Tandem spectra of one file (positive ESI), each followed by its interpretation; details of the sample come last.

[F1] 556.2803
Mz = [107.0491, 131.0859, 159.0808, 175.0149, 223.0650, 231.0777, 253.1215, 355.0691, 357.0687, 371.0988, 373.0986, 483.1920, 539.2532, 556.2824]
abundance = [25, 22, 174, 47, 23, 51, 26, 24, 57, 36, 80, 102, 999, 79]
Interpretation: Tentative formulas, best first: C30H39FN3O6+ 0.15. Eluted at 3.0 min.

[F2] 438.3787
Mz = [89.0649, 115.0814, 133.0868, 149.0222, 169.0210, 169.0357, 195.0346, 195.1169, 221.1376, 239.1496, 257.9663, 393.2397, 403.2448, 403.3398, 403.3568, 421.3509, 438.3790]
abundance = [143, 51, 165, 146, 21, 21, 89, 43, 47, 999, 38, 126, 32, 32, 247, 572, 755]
annotation = ["", "", "", "", "", "", "", "", "", "C10H23O6+", "", "", "", "", "", "C23H49O6+ (NH3 lost)", "C23H52NO6+ precursor"]
Interpretation: Ion C23H52NO6+, likely [M+NH4]+ of C23H48O6; structure open. Likely class: Organooxygen compounds. This scan alone may not settle the call. (p = 0.91). Eluted at 3.1 min.
Possible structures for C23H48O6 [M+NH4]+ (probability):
- 2-[2-[2-[2-(2-tridecoxyethoxy)ethoxy]ethoxy]ethoxy]ethanol, CCCCCCCCCCCCCOCCOCCOCCOCCOCCO, p=0.34
- something else, p=0.66

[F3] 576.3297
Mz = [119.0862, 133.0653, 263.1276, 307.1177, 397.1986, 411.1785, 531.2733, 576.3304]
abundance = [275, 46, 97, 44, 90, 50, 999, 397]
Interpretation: Losses from the precursor: C2H7N to 531.2733. Small ions: 119.0862 C9H11+. Tentative formulas, best first: C28H51NO9P+ 0.42. Eluted at 3.1 min.

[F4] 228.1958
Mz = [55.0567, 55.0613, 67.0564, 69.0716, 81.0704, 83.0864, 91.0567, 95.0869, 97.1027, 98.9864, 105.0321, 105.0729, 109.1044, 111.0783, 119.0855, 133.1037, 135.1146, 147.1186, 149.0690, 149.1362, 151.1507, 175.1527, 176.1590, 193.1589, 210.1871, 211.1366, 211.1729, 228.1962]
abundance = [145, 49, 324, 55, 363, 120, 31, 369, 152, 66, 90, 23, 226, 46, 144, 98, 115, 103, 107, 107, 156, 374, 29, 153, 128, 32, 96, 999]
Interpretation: Composition C13H26NO2+; not identified further. This scan alone may not settle the call. Eluted at 3.1 min.

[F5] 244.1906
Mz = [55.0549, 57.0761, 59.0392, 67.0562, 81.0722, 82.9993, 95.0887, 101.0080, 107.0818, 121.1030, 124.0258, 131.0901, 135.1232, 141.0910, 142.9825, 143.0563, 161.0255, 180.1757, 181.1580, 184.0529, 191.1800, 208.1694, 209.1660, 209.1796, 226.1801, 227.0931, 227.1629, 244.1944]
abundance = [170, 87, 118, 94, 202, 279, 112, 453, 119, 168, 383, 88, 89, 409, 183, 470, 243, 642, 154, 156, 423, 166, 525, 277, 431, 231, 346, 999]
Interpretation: Losses from the precursor: H2O to 226.1801, 2 H2O to 208.1694, CH2O2 + H2O to 180.1757. Small ions: 55.0549 C4H7+. Eluted at 3.1 min.

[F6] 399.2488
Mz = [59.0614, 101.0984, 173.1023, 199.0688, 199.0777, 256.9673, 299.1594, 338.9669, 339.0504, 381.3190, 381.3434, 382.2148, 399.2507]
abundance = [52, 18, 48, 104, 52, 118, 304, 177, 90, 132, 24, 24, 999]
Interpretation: Composition C18H40O7P+; not identified further. This scan alone may not settle the call. Eluted at 3.1 min.

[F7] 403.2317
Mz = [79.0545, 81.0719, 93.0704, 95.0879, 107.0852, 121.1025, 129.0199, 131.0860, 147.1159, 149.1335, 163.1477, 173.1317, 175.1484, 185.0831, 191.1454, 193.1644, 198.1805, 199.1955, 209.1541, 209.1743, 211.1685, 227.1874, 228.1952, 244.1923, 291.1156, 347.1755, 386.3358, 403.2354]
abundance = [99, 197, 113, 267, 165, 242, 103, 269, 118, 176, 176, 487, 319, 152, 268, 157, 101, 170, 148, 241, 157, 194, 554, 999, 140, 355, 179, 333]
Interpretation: Small ions: 149.1335 C11H17+, 131.0860 C10H11+, 121.1025 C9H13+, 93.0704 C7H9+, 79.0545 C6H7+. Eluted at 3.1 min.

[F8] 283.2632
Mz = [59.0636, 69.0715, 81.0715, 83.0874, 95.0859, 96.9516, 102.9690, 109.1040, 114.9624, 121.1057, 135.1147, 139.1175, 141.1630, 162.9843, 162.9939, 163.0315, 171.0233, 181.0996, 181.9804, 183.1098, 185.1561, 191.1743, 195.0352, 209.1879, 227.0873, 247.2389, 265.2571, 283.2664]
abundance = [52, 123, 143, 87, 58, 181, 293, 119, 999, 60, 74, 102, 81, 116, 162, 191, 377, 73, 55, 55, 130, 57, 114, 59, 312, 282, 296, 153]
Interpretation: Tentative composition C18H35O2+. This scan alone may not settle the call. Much of the strong signal is not assigned to this ion. Eluted at 3.2 min.

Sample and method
Sample origin: Homo sapiens
Sample metadata: clinical group: stopped therapy within 6 months due to arthralgia; method: positive mode; treatment: aromatase inhibitor therapy; material: serum; time: 3 months
Project: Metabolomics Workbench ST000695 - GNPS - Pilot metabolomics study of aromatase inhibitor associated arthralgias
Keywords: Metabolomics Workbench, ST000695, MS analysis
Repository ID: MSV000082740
